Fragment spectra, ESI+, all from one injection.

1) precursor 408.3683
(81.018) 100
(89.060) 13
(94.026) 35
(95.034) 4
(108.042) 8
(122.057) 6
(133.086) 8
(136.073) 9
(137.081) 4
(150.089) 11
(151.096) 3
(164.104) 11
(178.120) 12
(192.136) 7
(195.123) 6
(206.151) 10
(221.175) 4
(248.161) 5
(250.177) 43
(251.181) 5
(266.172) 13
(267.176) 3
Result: [M+NH4]+ of C22H46O5; a weak lead is 2-[2-[2-(2-tetradecoxyethoxy)ethoxy]ethoxy]ethanol, CCCCCCCCCCCCCCOCCOCCOCCOCCO or something close to it. Confidence 0.50. tR 8.9 min.
Peaks: m/z 195.123 C8H19O5+ | m/z 95.034 C2H7O4+ | m/z 81.018 CH5O4+
Structure candidates for C22H46O5 [M+NH4]+, most likely first: 2-[2-[2-(2-tetradecoxyethoxy)ethoxy]ethoxy]ethanol, CCCCCCCCCCCCCCOCCOCCOCCOCCO 0.41 | something else 0.59

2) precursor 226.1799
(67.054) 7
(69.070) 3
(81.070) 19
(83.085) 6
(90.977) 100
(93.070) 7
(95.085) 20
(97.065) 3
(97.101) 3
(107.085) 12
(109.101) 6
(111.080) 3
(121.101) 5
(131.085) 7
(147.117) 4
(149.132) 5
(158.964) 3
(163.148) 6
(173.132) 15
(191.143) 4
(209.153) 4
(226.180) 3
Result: Ion formula probably C13H24NO2+. Some main peaks are unassigned, so the spectrum may be mixed. tR 8.9 min.

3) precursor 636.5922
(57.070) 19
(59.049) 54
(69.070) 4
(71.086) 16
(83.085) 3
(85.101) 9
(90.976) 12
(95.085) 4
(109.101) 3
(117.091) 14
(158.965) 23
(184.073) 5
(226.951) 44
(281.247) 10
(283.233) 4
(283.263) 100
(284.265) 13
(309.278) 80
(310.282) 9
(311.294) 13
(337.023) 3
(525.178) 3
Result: Ranked ion formulas (unconfirmed): C40H78NO4+, score 0.57. Under C40H78NO4+: main product ions: 311.294 C20H39O2+, 309.278 C20H37O2+, 283.263 C18H35O2+, 281.247 C18H33O2+, 117.091 C6H13O2+, 85.101 C6H13+, 71.086 C5H11+, 69.070 C5H9+, 59.049 C3H7O+, 57.070 C4H9+. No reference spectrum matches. tR 8.9 min.

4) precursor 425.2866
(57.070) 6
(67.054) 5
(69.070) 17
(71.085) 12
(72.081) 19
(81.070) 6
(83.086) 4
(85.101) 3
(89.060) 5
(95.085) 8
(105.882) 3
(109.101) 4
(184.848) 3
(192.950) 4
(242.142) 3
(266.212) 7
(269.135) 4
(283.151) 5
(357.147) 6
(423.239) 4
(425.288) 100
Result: Small ions: 109.101 C8H13+, 95.085 C7H11+, 89.060 C4H9O2+, 85.101 C6H13+, 83.086 C6H11+, 81.070 C6H9+, 72.081 C4H10N+, 71.085 C5H11+, 69.070 C5H9+, 67.054 C5H7+, 57.070 C4H9+. Commonly read as 89.060 (polyethylene glycol unit), though other structures fit. Formula: undetermined. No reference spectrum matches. tR 9.0 min.

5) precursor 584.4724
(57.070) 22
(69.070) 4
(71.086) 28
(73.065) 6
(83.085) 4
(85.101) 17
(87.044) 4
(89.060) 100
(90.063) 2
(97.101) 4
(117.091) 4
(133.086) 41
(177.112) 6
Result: [M+NH4]+ of C30H62O9; a weak lead is CCCCCCCCCCCCCCOCCOCCOCCOCCOCCOCCOCCOCCO or something close to it. Likely class: Organooxygen compounds. Confidence 0.61. tR 9.0 min.
Peaks: m/z 177.112 C8H17O4+ | m/z 133.086 C6H13O3+ | m/z 117.091 C6H13O2+ | m/z 89.060 C4H9O2+ | m/z 85.101 C6H13+ | m/z 83.085 C6H11+ | m/z 73.065 C4H9O+ | m/z 71.086 C5H11+ | m/z 57.070 C4H9+
Structure candidates for C30H62O9 [M+NH4]+, most likely first: CCCCCCCCCCCCCCOCCOCCOCCOCCOCCOCCOCCOCCO 0.61 | something else 0.39

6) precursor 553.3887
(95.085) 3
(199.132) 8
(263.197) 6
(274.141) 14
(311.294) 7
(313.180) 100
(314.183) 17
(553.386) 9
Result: Ion formula probably C30H58NaO5S+. Confidence 0.71. tR 9.0 min.
Peaks: m/z 553.386 precursor | m/z 313.180 C15H30NaO3S+ | m/z 311.294 C20H39O2+ | m/z 263.197 C15H28NaO2+ | m/z 199.132 C11H19O3+
Structure candidates for C30H58O5S [M+Na]+, most likely first: Didodecyl 3,3'-sulphinylbispropionate, CCCCCCCCCCCCOC(=O)CC[S+]([O-])CCC(=O)OCCCCCCCCCCCC 0.37 | something else 0.63

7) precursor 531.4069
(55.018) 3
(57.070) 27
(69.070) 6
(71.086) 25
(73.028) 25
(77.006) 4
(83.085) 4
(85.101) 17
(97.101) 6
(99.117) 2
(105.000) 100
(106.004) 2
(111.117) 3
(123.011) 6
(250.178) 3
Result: [M+H]+ of C30H58O5S; probably CCCCCCCCCCCCOC(=O)CCSCCC(=O)OCCCCCCC(O)CCCCC or a near isomer. Likely class: Carboxylic acids and derivatives. Confidence 0.87. tR 9.1 min.
Peaks: m/z 123.011 C3H7O3S+ | m/z 105.000 C3H5O2S+ | m/z 97.101 C7H13+ | m/z 85.101 C6H13+ | m/z 73.028 C3H5O2+ | m/z 71.086 C5H11+ | m/z 69.070 C5H9+ | m/z 57.070 C4H9+
Structure candidates for C30H58O5S [M+H]+, most likely first: Didodecyl 3,3'-sulphinylbispropionate, CCCCCCCCCCCCOC(=O)CC[S+]([O-])CCC(=O)OCCCCCCCCCCCC 0.30 | CCCCCCCCCCCCOC(=O)CCSCCC(=O)OCCCCCCC(O)CCCCC 0.05 | CCCCCCCCCCCCOC(=O)CCSCC(O)C(=O)OCCCCCCCCCCCC 0.04 | CC(C)CCCCCCCCCOC(=O)CC[S+]([O-])CCC(=O)OCCCCCCCCCC(C)C (in silico) 0.03 | CCCCCCCCCCCCOC(=O)CCSCCC(=O)OCCCCCCCCCCCCO (in silico) 0.03 | something else 0.55

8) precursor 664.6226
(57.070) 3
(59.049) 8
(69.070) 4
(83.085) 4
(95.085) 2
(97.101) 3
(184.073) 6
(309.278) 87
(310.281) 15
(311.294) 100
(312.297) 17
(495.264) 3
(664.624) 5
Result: Ranked ion formulas (unconfirmed): C42H82NO4+, score 0.83. Under C42H82NO4+: main product ions: 311.294 C20H39O2+, 309.278 C20H37O2+, 59.049 C3H7O+. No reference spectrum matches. tR 9.1 min.

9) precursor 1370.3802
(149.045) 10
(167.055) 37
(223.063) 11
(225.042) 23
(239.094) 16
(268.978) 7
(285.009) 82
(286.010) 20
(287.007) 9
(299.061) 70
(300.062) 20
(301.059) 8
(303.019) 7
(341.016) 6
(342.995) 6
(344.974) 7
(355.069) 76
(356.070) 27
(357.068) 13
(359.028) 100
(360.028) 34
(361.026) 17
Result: Likely siloxane background ion. Confidence 0.95. tR 9.1 min.

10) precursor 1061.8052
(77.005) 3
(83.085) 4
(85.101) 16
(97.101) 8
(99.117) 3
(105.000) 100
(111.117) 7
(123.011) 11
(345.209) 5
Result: Ion formula probably C60H117O10S2+. Confidence 0.58. tR 9.1 min.
Peaks: m/z 345.209 C18H33O4S+ | m/z 123.011 C3H7O3S+ | m/z 111.117 C8H15+ | m/z 105.000 C3H5O2S+ | m/z 97.101 C7H13+ | m/z 85.101 C6H13+ | m/z 83.085 C6H11+
Structure candidates for C30H58O5S [2M+H]+, most likely first: Didodecyl 3,3'-sulphinylbispropionate, CCCCCCCCCCCCOC(=O)CC[S+]([O-])CCC(=O)OCCCCCCCCCCCC 0.30 | something else 0.70

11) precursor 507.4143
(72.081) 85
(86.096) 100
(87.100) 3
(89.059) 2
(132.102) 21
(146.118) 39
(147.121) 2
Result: Ion formula probably C30H55N2O4+. Confidence 0.75. tR 9.2 min.
Peaks: m/z 146.118 C7H16NO2+ | m/z 132.102 C6H14NO2+ | m/z 86.096 C5H12N+ | m/z 72.081 C4H10N+

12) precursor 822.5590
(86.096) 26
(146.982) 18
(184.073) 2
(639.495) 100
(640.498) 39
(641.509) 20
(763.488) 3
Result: Probably PC 36:3;O, C44H82NO9P, as [M+Na]+. Confidence 0.75. tR 9.2 min.
Peaks: m/z 146.982 C2H5NaO4P+ | m/z 86.096 C5H12N+

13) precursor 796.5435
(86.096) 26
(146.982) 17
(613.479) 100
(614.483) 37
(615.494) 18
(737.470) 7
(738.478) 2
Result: Probably PC 34:2;O, C42H80NO9P, as [M+Na]+. Confidence 0.79. tR 9.2 min.
Peaks: m/z 737.470 C39H71NaO9P+ | m/z 615.494 C37H68NaO5+ | m/z 146.982 C2H5NaO4P+ | m/z 86.096 C5H12N+

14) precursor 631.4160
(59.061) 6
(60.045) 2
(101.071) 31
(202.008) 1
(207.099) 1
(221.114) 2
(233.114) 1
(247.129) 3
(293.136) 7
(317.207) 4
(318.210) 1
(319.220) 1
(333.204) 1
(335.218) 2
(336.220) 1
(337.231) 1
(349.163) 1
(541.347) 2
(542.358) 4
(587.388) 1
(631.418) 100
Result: Small ions: 101.071 C4H9N2O+, 60.045 C2H6NO+, 59.061 C2H7N2+. Formula: undetermined. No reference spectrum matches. tR 9.3 min.

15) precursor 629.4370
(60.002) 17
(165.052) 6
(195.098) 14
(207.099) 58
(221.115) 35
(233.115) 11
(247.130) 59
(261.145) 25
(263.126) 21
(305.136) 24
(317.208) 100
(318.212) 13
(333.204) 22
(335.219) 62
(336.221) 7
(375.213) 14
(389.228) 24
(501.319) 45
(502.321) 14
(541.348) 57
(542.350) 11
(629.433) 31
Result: Formula: undetermined. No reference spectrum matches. tR 9.3 min.

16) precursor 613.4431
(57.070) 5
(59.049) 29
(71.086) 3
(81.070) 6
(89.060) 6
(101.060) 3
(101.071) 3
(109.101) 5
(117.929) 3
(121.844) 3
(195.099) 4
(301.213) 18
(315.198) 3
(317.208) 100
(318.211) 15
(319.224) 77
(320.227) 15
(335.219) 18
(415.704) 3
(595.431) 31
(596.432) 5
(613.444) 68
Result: Precursor loses H2O to 595.431. Small ions: 89.060 C4H9O2+, 81.070 C6H9+, 59.049 C3H7O+. Formula: undetermined. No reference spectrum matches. tR 9.4 min.

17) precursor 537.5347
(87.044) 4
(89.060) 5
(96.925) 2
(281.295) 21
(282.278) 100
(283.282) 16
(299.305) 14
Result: [M+H]+ of C34H68N2O2; a weak lead is N-[2-(hexadecanoylamino)ethyl]hexadecanamide, CCCCCCCCCCCCCCCC(=O)NCCNC(=O)CCCCCCCCCCCCCCC or something close to it. Confidence 0.68. tR 9.4 min.
Peaks: m/z 299.305 C18H39N2O+ | m/z 282.278 C18H36NO+ | m/z 281.295 C18H37N2+ | m/z 87.044 C4H7O2+
Structure candidates for C34H68N2O2 [M+H]+, most likely first: N-[2-(hexadecanoylamino)ethyl]hexadecanamide, CCCCCCCCCCCCCCCC(=O)NCCNC(=O)CCCCCCCCCCCCCCC 0.68 | something else 0.32

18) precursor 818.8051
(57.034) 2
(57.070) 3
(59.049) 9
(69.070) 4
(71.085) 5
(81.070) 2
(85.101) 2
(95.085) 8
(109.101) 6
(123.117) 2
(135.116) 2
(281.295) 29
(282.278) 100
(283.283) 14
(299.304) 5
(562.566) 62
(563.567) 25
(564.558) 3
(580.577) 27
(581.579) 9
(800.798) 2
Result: Small ions: 109.101 C8H13+, 95.085 C7H11+, 71.085 C5H11+, 59.049 C3H7O+. Formula: undetermined. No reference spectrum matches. tR 9.5 min.

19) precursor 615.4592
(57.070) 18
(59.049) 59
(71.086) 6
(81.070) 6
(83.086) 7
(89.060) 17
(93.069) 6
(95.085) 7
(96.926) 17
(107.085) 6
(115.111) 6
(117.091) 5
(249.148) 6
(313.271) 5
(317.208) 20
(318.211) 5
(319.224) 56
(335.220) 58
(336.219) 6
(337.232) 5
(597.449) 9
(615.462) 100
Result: Ion formula probably C36H64NaO6+. Confidence 0.60. tR 9.6 min.
Peaks: m/z 615.462 precursor | m/z 597.449 C36H62NaO5+ | m/z 335.220 C18H32NaO4+ | m/z 319.224 C18H32NaO3+ | m/z 317.208 C18H30NaO3+ | m/z 249.148 C15H21O3+ | m/z 117.091 C6H13O2+ | m/z 115.111 C7H15O+ | m/z 107.085 C8H11+ | m/z 95.085 C7H11+ | m/z 93.069 C7H9+ | m/z 83.086 C6H11+ | m/z 81.070 C6H9+ | m/z 71.086 C5H11+ | m/z 59.049 C3H7O+ | m/z 57.070 C4H9+

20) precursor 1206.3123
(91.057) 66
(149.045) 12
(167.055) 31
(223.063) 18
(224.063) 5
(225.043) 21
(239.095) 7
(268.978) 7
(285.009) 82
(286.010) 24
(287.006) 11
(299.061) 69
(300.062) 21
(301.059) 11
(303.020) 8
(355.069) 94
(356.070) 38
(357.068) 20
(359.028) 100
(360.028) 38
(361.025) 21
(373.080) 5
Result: Likely siloxane background ion. Confidence 0.95. tR 9.6 min.

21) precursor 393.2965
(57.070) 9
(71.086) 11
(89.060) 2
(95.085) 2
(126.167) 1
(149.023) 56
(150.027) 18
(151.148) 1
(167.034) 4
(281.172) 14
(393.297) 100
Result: The ion is C22H42NaO4+. tR 9.8 min.

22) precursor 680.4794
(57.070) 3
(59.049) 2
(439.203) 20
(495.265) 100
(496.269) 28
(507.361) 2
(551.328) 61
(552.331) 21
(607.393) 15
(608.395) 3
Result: [M+NH4]+ of C42H63O4P; a weak lead is Tris(2,4-di-tert-butylphenyl)phosphate, CC(C)(C)c1ccc(OP(=O)(Oc2ccc(C(C)(C)C)cc2C(C)(C)C)Oc2ccc(C(C)(C)C)cc2C(C)(C)C)c(C(C)(C)C)c1 or something close to it. Confidence 0.65. tR 9.9 min.
Peaks: m/z 607.393 C38H56O4P+ | m/z 551.328 C34H48O4P+ | m/z 495.265 C30H40O4P+ | m/z 439.203 C26H32O4P+
Structure candidates for C42H63O4P [M+NH4]+, most likely first: Tris(2,4-di-tert-butylphenyl)phosphate, CC(C)(C)c1ccc(OP(=O)(Oc2ccc(C(C)(C)C)cc2C(C)(C)C)Oc2ccc(C(C)(C)C)cc2C(C)(C)C)c(C(C)(C)C)c1 0.43 | tris(3,5-ditert-butylphenyl) phosphate, CC(C)(C)c1cc(OP(=O)(Oc2cc(C(C)(C)C)cc(C(C)(C)C)c2)Oc2cc(C(C)(C)C)cc(C(C)(C)C)c2)cc(C(C)(C)C)c1 0.05 | something else 0.52

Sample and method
Listed for the study as a whole: Aspergillus, Cladosporium
Mass spectrometer: Q Exactive Plus
Preparation in this study: Fungal cultures extracted with chloroform:methanol; LC-MS/MS on a Q Exactive Plus.
Sample metadata: method: Q Exactive Plus; extract: chloroform:methanol
Title: Molecular Networking of coculture Aspergillus spp. NCA257, NCA276 and Cladosporium sp. NCA273
Repository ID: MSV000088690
